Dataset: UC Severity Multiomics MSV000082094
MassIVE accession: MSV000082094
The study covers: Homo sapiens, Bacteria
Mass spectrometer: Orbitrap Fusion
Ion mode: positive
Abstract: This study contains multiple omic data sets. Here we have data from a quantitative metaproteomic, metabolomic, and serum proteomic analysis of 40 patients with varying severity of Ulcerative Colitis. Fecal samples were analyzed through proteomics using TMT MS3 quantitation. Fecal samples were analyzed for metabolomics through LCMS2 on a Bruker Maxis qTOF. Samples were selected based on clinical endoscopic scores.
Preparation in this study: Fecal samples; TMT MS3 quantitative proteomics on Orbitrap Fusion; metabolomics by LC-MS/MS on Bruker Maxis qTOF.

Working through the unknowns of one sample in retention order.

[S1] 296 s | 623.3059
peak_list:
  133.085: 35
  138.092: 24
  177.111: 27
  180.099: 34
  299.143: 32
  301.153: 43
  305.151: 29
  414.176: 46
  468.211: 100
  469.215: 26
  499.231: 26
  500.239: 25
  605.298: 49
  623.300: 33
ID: Ion formula probably C33H43N4O8+. This ion alone may not settle the call. Estimated probability 0.55.
Assigned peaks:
m/z 623.300 C33H43N4O8+ precursor
m/z 605.298 C33H41N4O7+ (loss of H2O)
m/z 499.231 C28H35O8+
m/z 468.211 C25H30N3O6+
m/z 138.092 C8H12NO+

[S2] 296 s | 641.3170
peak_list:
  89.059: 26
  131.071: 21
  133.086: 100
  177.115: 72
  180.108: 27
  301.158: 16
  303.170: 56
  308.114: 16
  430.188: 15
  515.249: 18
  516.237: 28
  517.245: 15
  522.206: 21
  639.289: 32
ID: Low-mass fragments fit 89.059 C4H9O2+. Possible markers: 89.059 (polyethylene glycol unit).

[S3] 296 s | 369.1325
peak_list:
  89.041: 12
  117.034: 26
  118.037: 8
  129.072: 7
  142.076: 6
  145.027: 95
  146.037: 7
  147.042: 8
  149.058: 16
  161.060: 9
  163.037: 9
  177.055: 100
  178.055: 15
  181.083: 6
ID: Tentatively curcumin, COc1cc(C=CC(=O)CC(=O)C=Cc2ccc(O)c(OC)c2)ccc1O (C21H20O6, [M+H]+). Class: Diarylheptanoids. This scan alone may not settle the call. Estimated probability 0.59.
Candidates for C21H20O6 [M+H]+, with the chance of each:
0.59 curcumin, COc1cc(C=CC(=O)CC(=O)C=Cc2ccc(O)c(OC)c2)ccc1O
0.10 1,7-bis(2-hydroxy-5-methoxyphenyl)hepta-1,6-diene-3,5-dione, COc1ccc(O)c(C=CC(=O)CC(=O)C=Cc2cc(OC)ccc2O)c1
0.04 COc1ccc(C=CC(=O)CC(=O)C=Cc2ccc(O)c(OC)c2)cc1O
0.27 other
Assigned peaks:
m/z 177.055 C10H9O3+
m/z 161.060 C10H9O2+
m/z 149.058 C9H9O2+
m/z 147.042 C9H7O2+
m/z 145.027 C9H5O2+
m/z 117.034 C8H5O+
